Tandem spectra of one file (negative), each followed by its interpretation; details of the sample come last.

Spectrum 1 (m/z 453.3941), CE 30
87.0450 (31) (C4H7O2-)
116.9283 (3)
120.9599 (4)
365.3412 (35) (C24H45O2- (loss of C4H8O2))
383.3520 (50) (C24H47O3- (loss of C4H6O))
407.2792 (100)
408.2835 (10)
409.3105 (3)
417.1850 (3)
425.2924 (2)
Ion formula C28H53O4-; adduct and structure open. Class: Fatty Acyls. The spectrum may be mixed. Retention time: 369 s.

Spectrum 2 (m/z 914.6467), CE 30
116.9281 (4)
152.9957 (3)
196.0378 (10) (C5H11NO5P-)
214.0473 (2)
283.2635 (100) (C18H35O2-)
283.3041 (3)
284.2682 (5)
480.2186 (4)
480.3080 (80) (C23H47NO7P-)
481.3131 (4)
Tentative composition C50H93NO11P-. Retention time: 372 s.

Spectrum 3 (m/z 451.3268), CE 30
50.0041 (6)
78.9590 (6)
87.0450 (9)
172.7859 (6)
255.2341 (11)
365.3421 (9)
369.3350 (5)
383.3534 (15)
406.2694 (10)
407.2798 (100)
Mass differences fit C2H7N to 406.2694. No formula scored well. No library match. Retention time: 373 s.

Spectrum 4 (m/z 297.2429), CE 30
59.0137 (100) (C2H3O2-)
134.8949 (2)
297.2424 (36) (precursor)
Ion C18H33O3-, likely [M-H]- of C18H34O3; structure open. A better scan would help confirm this. Retention time: 386 s.

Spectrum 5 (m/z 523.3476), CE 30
59.0139 (29) (C2H3O2-)
71.0138 (19) (C3H3O2-)
73.0295 (26) (C3H5O2-)
100.9337 (27)
101.0242 (100) (C4H5O3-)
113.0246 (55) (C5H5O3-)
116.9286 (11)
152.9961 (37)
161.0449 (68) (C6H9O5-)
465.3035 (38)
Ion C26H51O10-, likely [M-H]- of C26H52O10; structure open. Retention time: 386 s.
Structure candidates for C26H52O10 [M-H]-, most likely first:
  13% CCCCCCCCCCCCOCCOCCOCCOCCOC1OC(CO)C(O)C(O)C1O (in silico)
  87% something else

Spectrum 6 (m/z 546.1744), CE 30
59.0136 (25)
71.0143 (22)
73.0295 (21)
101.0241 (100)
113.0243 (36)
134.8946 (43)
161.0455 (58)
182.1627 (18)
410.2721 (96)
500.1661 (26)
No formula scored well. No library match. Retention time: 388 s.

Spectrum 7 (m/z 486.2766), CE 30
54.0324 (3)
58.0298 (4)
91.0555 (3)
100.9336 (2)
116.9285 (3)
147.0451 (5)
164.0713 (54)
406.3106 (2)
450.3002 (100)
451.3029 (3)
Mass differences fit HCl to 450.3002. Formula candidates: C29H41ClNO3- (70% of fragment height). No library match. Retention time: 396 s.

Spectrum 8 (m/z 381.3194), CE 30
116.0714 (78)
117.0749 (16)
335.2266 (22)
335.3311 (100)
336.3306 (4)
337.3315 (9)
Ion formula C23H42NO3-; adduct and structure open. What was isolated is the M+1 isotope of that ion. The spectrum may be mixed. Retention time: 422 s.

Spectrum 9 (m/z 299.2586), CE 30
187.9408 (1)
253.2530 (19) (C17H33O- (loss of CH2O2))
299.2584 (100) (precursor)
Ion formula C18H35O3-; adduct and structure open. Class: Fatty Acyls. A better scan would help confirm this. Retention time: 431 s.

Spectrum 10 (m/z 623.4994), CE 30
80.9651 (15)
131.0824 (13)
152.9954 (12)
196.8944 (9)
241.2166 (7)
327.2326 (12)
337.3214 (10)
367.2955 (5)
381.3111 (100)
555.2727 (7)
Formula candidates: C36H67N2O6- (48% of fragment height). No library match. Retention time: 439 s.

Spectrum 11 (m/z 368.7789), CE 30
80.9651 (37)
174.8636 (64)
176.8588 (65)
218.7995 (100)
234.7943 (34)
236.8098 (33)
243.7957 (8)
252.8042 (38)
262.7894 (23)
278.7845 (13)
Likely inorganic or metal-containing ion. Retention time: 444 s.

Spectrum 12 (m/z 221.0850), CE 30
79.9573 (2)
96.9599 (81) (HO4S- (loss of C9H16))
99.9255 (6)
176.8590 (36)
177.8587 (4)
221.0847 (100) (precursor)
Ion C9H17O4S-, likely [M-H]- of C9H18O4S; structure open. Class: Organic sulfuric acids and derivatives. Retention time: 444 s.

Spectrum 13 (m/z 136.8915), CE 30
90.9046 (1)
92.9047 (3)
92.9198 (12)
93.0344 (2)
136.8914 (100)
Likely inorganic or metal-containing ion. Retention time: 447 s.

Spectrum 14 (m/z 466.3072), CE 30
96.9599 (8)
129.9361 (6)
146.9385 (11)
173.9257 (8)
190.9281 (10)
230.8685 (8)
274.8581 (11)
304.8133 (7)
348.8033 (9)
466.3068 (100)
Tentative composition C27H45O4S-. What was isolated is the M+1 isotope of that ion. The spectrum may be mixed. Retention time: 452 s.

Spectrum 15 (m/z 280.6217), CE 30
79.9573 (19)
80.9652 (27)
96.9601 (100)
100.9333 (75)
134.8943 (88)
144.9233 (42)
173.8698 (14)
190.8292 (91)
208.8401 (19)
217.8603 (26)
Likely inorganic or metal-containing ion. Retention time: 453 s.

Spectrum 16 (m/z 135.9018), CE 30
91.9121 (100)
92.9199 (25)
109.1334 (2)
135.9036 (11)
Likely inorganic or metal-containing ion. Retention time: 456 s.

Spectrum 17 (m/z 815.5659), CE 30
406.2682 (2)
407.2791 (100) (C24H39O5-)
408.2832 (5)
Tentative composition C48H79O10-. Class: Steroids and steroid derivatives. Retention time: 472 s.

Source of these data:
Organism: Mus musculus
Mass spectrometer: Thermo Orbitrap Exploris 120
Run details: material: ileal contents; dose: 0 mg/kg; extract: 80% methanol-water; time: 8 weeks; treatment: saline control (gavage); strain: C57BL/6J
Study: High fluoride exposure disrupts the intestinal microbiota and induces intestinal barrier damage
